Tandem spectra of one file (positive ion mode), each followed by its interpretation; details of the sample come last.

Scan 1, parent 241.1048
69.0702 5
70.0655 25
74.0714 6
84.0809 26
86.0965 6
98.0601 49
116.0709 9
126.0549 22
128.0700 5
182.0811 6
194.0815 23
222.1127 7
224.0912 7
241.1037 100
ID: Small ions: 116.0709 C5H10NO2+, 98.0601 C5H8NO+, 86.0965 C5H12N+, 84.0809 C5H10N+, 74.0714 C2H8N3+, 70.0655 C4H8N+, 69.0702 C5H9+. Commonly read as 84.0809 (lysine or pipecolate immonium), 70.0655 (proline immonium), though other structures fit. No confident formula. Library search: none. Retention 0.7 min.

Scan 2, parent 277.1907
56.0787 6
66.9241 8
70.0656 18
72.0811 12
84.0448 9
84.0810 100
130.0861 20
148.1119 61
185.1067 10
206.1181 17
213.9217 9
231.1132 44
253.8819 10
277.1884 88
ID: Small ions: 148.1119 C10H14N+, 84.0810 C5H10N+, 84.0448 C4H6NO+, 72.0811 C4H10N+, 70.0656 C4H8N+. Commonly read as 84.0810 (lysine or pipecolate immonium), 70.0656 (proline immonium), though other structures fit. No confident formula. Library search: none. Retention 0.9 min.

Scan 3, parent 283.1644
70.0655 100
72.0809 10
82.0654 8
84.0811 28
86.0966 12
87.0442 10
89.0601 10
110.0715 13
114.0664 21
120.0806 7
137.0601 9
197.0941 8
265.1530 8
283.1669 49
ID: Best ion formula, uncertain: C14H23N2O4+. This scan alone may not settle the call. Confidence 0.83. Retention 0.7 min.
Annotated peaks: m/z 283.1669 C14H23N2O4+ (precursor); m/z 137.0601 C8H9O2+; m/z 120.0806 C8H10N+; m/z 87.0442 C4H7O2+; m/z 86.0966 C5H12N+; m/z 84.0811 C5H10N+; m/z 82.0654 C5H8N+; m/z 72.0809 C4H10N+; m/z 70.0655 C4H8N+

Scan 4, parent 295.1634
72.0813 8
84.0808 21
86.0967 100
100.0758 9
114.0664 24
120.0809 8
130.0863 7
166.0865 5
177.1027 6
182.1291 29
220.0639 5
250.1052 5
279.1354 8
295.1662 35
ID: Tentatively H-Leu-Tyr-OH, CC(C)CC(N)C(=O)NC(Cc1ccc(O)cc1)C(=O)O or a related isomer (C15H22N2O4, [M+H]+). Class: Carboxylic acids and derivatives. Confidence 0.66. Retention 1.1 min.
Annotated peaks: m/z 295.1662 C15H23N2O4+ (precursor); m/z 279.1354 C14H19N2O4+; m/z 177.1027 C10H13N2O+; m/z 166.0865 C9H12NO2+; m/z 130.0863 C6H12NO2+; m/z 120.0809 C8H10N+; m/z 100.0758 C5H10NO+; m/z 86.0967 C5H12N+; m/z 84.0808 C5H10N+; m/z 72.0813 C4H10N+
Possible structures for C15H22N2O4 [M+H]+ (probability): 0.07 Ile-Tyr, CCC(C)C(N)C(=O)NC(Cc1ccc(O)cc1)C(=O)O; 0.05 H-Leu-Tyr-OH, CC(C)CC(N)C(=O)NC(Cc1ccc(O)cc1)C(=O)O; 0.88 something else

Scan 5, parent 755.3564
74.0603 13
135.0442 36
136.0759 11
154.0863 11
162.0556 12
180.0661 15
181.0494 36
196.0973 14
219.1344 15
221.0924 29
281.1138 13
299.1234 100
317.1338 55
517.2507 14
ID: Small ions: 136.0759 C8H10NO+, 74.0603 C3H8NO+. No confident formula. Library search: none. Retention 1.5 min.

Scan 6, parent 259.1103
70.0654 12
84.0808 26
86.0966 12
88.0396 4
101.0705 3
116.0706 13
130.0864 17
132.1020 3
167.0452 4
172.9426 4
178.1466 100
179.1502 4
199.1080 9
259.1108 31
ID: Small ions: 130.0864 C6H12NO2+, 116.0706 C5H10NO2+, 86.0966 C5H12N+, 84.0808 C5H10N+, 70.0654 C4H8N+. Commonly read as 84.0808 (lysine or pipecolate immonium), though other structures fit. Ranked ion formulas (unconfirmed): C11H19N2O3S+ (score 0.41, explains 90%). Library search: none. Retention 0.8 min.

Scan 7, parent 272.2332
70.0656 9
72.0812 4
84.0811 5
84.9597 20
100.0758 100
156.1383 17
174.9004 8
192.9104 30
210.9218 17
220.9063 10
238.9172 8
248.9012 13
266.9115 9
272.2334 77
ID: Ion C14H30N3O2+, likely [M+H]+ of C14H29N3O2; structure open. This scan alone may not settle the call. Confidence 0.85. Retention 1.2 min.
Annotated peaks: m/z 272.2334 C14H30N3O2+ (precursor); m/z 156.1383 C9H18NO+; m/z 100.0758 C5H10NO+; m/z 84.0811 C5H10N+; m/z 72.0812 C4H10N+; m/z 70.0656 C4H8N+

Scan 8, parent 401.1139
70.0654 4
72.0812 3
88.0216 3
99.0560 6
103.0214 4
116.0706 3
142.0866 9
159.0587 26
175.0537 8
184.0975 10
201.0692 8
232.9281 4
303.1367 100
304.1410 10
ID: Tentatively S-acetylphosphopantotheine, CC(=O)SCCNC(=O)CCNC(=O)C(O)C(C)(C)COP(=O)(O)O (C13H25N2O8PS, [M+H]+). Class: Carboxylic acids and derivatives. Confidence 0.67. Retention 1.1 min.
Annotated peaks: m/z 303.1367 C13H23N2O4S+; m/z 201.0692 C8H13N2O2S+; m/z 184.0975 C9H14NO3+; m/z 175.0537 C6H11N2O2S+; m/z 159.0587 C6H11N2OS+; m/z 142.0866 C7H12NO2+; m/z 103.0214 C4H7OS+; m/z 99.0560 C4H7N2O+; m/z 70.0654 C4H8N+
Possible structures for C13H25N2O8PS [M+H]+ (probability): 0.67 S-acetylphosphopantotheine, CC(=O)SCCNC(=O)CCNC(=O)C(O)C(C)(C)COP(=O)(O)O; 0.33 something else

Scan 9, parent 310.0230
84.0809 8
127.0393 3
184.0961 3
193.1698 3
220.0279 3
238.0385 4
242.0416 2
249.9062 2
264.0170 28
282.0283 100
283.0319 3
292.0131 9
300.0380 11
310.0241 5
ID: Neutral losses: CO to 282.0283, CH2O2 to 264.0170. Small ions: 84.0809 C5H10N+. Ranked ion formulas (unconfirmed): C9H12NO9S+ (score 0.42, explains 58%); C12H9ClN3O5+ (score 0.12, explains 55%). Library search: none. Retention 1.4 min.

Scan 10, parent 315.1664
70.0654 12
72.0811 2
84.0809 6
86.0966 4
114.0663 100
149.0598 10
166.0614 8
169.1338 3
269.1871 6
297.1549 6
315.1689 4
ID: Ion C13H23N4O5+, likely [M+H]+ of C13H22N4O5; structure open. This scan alone may not settle the call. Confidence 0.80. Retention 1.2 min.
Annotated peaks: m/z 315.1689 C13H23N4O5+ (precursor); m/z 297.1549 C13H21N4O4+; m/z 166.0614 C7H8N3O2+; m/z 149.0598 C9H9O2+; m/z 114.0663 C4H8N3O+; m/z 84.0809 C5H10N+; m/z 70.0654 C4H8N+

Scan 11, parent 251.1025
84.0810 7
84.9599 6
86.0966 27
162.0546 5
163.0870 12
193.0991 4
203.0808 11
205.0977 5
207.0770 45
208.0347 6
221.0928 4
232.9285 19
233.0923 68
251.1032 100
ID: Best ion formula, uncertain: C12H15N2O4+. This scan alone may not settle the call. Confidence 0.76. Retention 1.4 min.
Annotated peaks: m/z 251.1032 C12H15N2O4+ (precursor); m/z 233.0923 C12H13N2O3+; m/z 221.0928 C11H13N2O3+; m/z 207.0770 C10H11N2O3+; m/z 205.0977 C11H13N2O2+; m/z 203.0808 C11H11N2O2+; m/z 163.0870 C9H11N2O+; m/z 162.0546 C9H8NO2+; m/z 84.0810 C5H10N+

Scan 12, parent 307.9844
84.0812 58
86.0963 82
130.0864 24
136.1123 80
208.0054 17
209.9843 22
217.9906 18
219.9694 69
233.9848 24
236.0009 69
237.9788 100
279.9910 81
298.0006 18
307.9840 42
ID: Reads as iron adduct ion (FeC11H10NO6+). This scan alone may not settle the call. Confidence 0.84. Retention 1.5 min.

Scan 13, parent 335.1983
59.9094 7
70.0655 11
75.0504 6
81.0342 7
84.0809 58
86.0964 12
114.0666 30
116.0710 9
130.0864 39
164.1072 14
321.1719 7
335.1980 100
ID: Small ions: 164.1072 C10H14NO+, 130.0864 C6H12NO2+, 116.0710 C5H10NO2+, 86.0964 C5H12N+, 84.0809 C5H10N+, 81.0342 C5H5O+, 70.0655 C4H8N+. Commonly read as 86.0964 (leucine or isoleucine immonium), 84.0809 (lysine or pipecolate immonium), 70.0655 (proline immonium), though other structures fit. No confident formula. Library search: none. Retention 0.7 min.

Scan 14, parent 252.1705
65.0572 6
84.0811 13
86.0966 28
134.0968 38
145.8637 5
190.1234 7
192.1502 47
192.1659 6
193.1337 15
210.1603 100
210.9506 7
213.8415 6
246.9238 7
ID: Neutral losses: C2H2O to 210.1603, C2H4O2 to 192.1502. Ranked ion formulas (unconfirmed): C13H22N3O2+ (score 0.87, explains 72%). The first would be C13H21N3O2 as [M+H]+. Assuming C13H22N3O2+: peaks explained: 210.1603 C11H20N3O+, 193.1337 C11H17N2O+, 192.1502 C11H18N3+, 190.1234 C12H16NO+, 134.0968 C9H12N+, 86.0966 C5H12N+, 84.0811 C5H10N+. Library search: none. Retention 1.8 min.

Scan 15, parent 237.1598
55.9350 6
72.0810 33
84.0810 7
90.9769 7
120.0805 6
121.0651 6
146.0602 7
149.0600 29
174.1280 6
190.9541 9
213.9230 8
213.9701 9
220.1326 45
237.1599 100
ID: Ion C13H21N2O2+, likely [M+H]+ of C13H20N2O2; structure open. Confidence 0.83. Retention 1.1 min.
Annotated peaks: m/z 237.1599 C13H21N2O2+ (precursor); m/z 220.1326 C13H18NO2+; m/z 174.1280 C12H16N+; m/z 149.0600 C9H9O2+; m/z 121.0651 C8H9O+; m/z 120.0805 C8H10N+; m/z 84.0810 C5H10N+; m/z 72.0810 C4H10N+
Possible structures for C13H20N2O2 [M+H]+ (probability): 0.15 N-(4-aminobutyl)-3-(2-hydroxyphenyl)propanamide, NCCCCNC(=O)CCc1ccccc1O; 0.15 N-(4-aminobutyl)-3-(4-hydroxyphenyl)propanimidic acid, NCCCCNC(=O)CCc1ccc(O)cc1; 0.70 something else

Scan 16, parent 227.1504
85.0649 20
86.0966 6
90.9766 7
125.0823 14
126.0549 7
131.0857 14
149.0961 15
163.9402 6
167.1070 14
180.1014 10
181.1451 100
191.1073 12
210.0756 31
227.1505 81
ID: Ion C10H19N4O2+, likely [M+H]+ of C10H18N4O2; structure open. Confidence 0.84. Retention 1.3 min.
Annotated peaks: m/z 227.1505 C10H19N4O2+ (precursor); m/z 181.1451 C9H17N4+; m/z 126.0549 C6H8NO2+; m/z 125.0823 C5H9N4+; m/z 86.0966 C5H12N+; m/z 85.0649 C5H9O+

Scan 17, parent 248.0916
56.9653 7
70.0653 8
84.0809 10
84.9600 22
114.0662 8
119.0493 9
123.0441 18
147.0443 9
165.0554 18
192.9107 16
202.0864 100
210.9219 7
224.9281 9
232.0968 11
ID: Ion C13H14NO4+, likely [M+H]+ of C13H13NO4; structure open. Confidence 0.89. Retention 1.1 min.
Annotated peaks: m/z 202.0864 C12H12NO2+; m/z 165.0554 C9H9O3+; m/z 147.0443 C9H7O2+; m/z 123.0441 C7H7O2+; m/z 119.0493 C8H7O+; m/z 84.0809 C5H10N+; m/z 70.0653 C4H8N+
Possible structures for C13H13NO4 [M+H]+ (probability): 0.38 2-(but-2-ynoylamino)-3-(4-hydroxyphenyl)propanoic acid, CC#CC(=O)NC(Cc1ccc(O)cc1)C(=O)O; 0.62 something else

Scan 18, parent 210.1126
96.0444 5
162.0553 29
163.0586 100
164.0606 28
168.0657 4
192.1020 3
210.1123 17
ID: Ion formula C11H16NO3+; adduct and structure open. This scan alone may not settle the call. Some main peaks are unassigned, so the spectrum may be mixed. Retention 1.4 min.

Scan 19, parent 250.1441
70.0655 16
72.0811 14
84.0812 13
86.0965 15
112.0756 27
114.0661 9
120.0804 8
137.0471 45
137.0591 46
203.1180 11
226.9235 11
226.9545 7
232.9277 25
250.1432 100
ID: Best ion formula, uncertain: C14H20NO3+. Confidence 0.83. Retention 0.8 min.
Annotated peaks: m/z 250.1432 C14H20NO3+ (precursor); m/z 137.0591 C8H9O2+; m/z 137.0471 C7H7NO2+•; m/z 120.0804 C8H10N+; m/z 112.0756 C6H10NO+; m/z 86.0965 C5H12N+; m/z 84.0812 C5H10N+; m/z 72.0811 C4H10N+; m/z 70.0655 C4H8N+

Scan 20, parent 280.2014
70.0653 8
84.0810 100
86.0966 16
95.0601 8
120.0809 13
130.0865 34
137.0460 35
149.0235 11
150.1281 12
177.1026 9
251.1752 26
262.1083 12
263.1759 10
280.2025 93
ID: Small ions: 150.1281 C10H16N+, 130.0865 C6H12NO2+, 120.0809 C8H10N+, 95.0601 C5H7N2+, 86.0966 C5H12N+, 84.0810 C5H10N+, 70.0653 C4H8N+. Commonly read as 86.0966 (leucine or isoleucine immonium), 84.0810 (lysine or pipecolate immonium), though other structures fit. No confident formula. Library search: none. Retention 0.8 min.

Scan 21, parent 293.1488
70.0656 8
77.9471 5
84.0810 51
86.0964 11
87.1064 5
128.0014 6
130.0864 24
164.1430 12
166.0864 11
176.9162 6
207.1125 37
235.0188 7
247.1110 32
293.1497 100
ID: Best ion formula, uncertain: C15H21N2O4+. This ion alone may not settle the call. Confidence 0.51. Retention 1.2 min.
Annotated peaks: m/z 293.1497 C15H21N2O4+ (precursor); m/z 207.1125 C11H15N2O2+; m/z 166.0864 C9H12NO2+; m/z 164.1430 C11H18N+; m/z 130.0864 C6H12NO2+; m/z 86.0964 C5H12N+; m/z 84.0810 C5H10N+; m/z 70.0656 C4H8N+

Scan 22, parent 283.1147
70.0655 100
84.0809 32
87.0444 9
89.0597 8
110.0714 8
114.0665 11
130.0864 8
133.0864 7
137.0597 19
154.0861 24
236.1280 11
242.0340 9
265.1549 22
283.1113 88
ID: Small ions: 133.0864 C6H13O3+, 110.0714 C5H8N3+, 89.0597 C4H9O2+, 87.0444 C4H7O2+, 84.0809 C5H10N+, 70.0655 C4H8N+. Commonly read as 84.0809 (lysine or pipecolate immonium), 70.0655 (proline immonium), though other structures fit. Ranked ion formulas (unconfirmed): C10H15N6O4+ (score 0.18, explains 85%). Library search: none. Retention 0.7 min.

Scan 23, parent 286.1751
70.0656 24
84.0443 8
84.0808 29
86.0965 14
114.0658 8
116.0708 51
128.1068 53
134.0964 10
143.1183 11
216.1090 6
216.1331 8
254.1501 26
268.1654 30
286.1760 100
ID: Ion C13H24N3O4+, likely [M+H]+ of C13H23N3O4; structure open. This scan alone may not settle the call. Confidence 0.81. Retention 1.9 min.
Annotated peaks: m/z 286.1760 C13H24N3O4+ (precursor); m/z 268.1654 C13H22N3O3+; m/z 254.1501 C12H20N3O3+; m/z 143.1183 C7H15N2O+; m/z 134.0964 C9H12N+; m/z 128.1068 C7H14NO+; m/z 116.0708 C5H10NO2+; m/z 114.0658 C4H8N3O+; m/z 86.0965 C5H12N+; m/z 84.0808 C5H10N+; m/z 84.0443 C4H6NO+; m/z 70.0656 C4H8N+

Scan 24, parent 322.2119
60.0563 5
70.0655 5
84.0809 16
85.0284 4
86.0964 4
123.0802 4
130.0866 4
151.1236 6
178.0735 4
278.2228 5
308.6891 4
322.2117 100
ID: Ion formula C17H28N3O3+; adduct and structure open. This scan alone may not settle the call. Confidence 0.92. Retention 1.6 min.
Annotated peaks: m/z 322.2117 C17H28N3O3+ (precursor); m/z 278.2228 C16H28N3O+; m/z 178.0735 C9H10N2O2+•; m/z 151.1236 C9H15N2+; m/z 130.0866 C6H12NO2+; m/z 123.0802 C8H11O+; m/z 86.0964 C5H12N+; m/z 85.0284 C4H5O2+; m/z 84.0809 C5H10N+; m/z 70.0655 C4H8N+

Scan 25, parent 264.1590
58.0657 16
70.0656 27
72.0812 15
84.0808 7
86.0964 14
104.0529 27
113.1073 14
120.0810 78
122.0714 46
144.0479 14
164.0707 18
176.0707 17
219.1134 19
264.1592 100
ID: Best ion formula, uncertain: C15H22NO3+. Confidence 0.50. Retention 1.4 min.
Annotated peaks: m/z 264.1592 C15H22NO3+ (precursor); m/z 176.0707 C10H10NO2+; m/z 164.0707 C9H10NO2+; m/z 120.0810 C8H10N+; m/z 86.0964 C5H12N+; m/z 84.0808 C5H10N+; m/z 72.0812 C4H10N+; m/z 70.0656 C4H8N+; m/z 58.0657 C3H8N+

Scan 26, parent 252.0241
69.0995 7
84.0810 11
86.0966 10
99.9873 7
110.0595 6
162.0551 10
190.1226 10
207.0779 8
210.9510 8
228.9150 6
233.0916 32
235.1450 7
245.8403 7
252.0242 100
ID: No confident formula. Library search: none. Retention 1.5 min.

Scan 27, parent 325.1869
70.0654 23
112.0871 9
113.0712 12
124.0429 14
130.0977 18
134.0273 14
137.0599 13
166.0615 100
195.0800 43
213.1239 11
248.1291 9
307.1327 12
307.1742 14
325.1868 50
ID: Best ion formula, uncertain: C15H25N4O4+. This ion alone may not settle the call. Confidence 0.81. Retention 0.9 min.
Annotated peaks: m/z 325.1868 C15H25N4O4+ (precursor); m/z 248.1291 C14H18NO3+; m/z 213.1239 C10H17N2O3+; m/z 166.0615 C7H8N3O2+; m/z 137.0599 C8H9O2+; m/z 130.0977 C5H12N3O+; m/z 113.0712 C5H9N2O+; m/z 112.0871 C5H10N3+; m/z 70.0654 C4H8N+

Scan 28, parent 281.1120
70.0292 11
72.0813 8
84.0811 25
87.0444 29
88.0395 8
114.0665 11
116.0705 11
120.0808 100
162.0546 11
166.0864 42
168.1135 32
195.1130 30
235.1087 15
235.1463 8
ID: Likely Asp-Phe, NC(CC(=O)O)C(=O)NC(Cc1ccccc1)C(=O)O or a close isomer (C13H16N2O5, [M+H]+). Confidence 0.81. Retention 1.0 min.
Annotated peaks: m/z 235.1087 C12H15N2O3+; m/z 195.1130 C10H15N2O2+; m/z 166.0864 C9H12NO2+; m/z 162.0546 C9H8NO2+; m/z 120.0808 C8H10N+; m/z 116.0705 C5H10NO2+; m/z 88.0395 C3H6NO2+; m/z 87.0444 C4H7O2+; m/z 84.0811 C5H10N+; m/z 72.0813 C4H10N+; m/z 70.0292 C3H4NO+
Possible structures for C13H16N2O5 [M+H]+ (probability): 0.81 Asp-Phe, NC(CC(=O)O)C(=O)NC(Cc1ccccc1)C(=O)O; 0.19 something else

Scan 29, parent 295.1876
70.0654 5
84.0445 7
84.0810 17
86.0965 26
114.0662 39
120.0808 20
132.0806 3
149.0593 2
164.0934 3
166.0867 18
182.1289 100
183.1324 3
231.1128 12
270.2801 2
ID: Small ions: 120.0808 C8H10N+, 114.0662 C4H8N3O+, 86.0965 C5H12N+, 84.0810 C5H10N+, 84.0445 C4H6NO+. Commonly read as 120.0808 (phenylalanine immonium), 86.0965 (leucine or isoleucine immonium), 84.0810 (lysine or pipecolate immonium), though other structures fit. Ranked ion formulas (unconfirmed): C13H23N6O2+ (score 0.24, explains 89%). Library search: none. Retention 1.0 min.
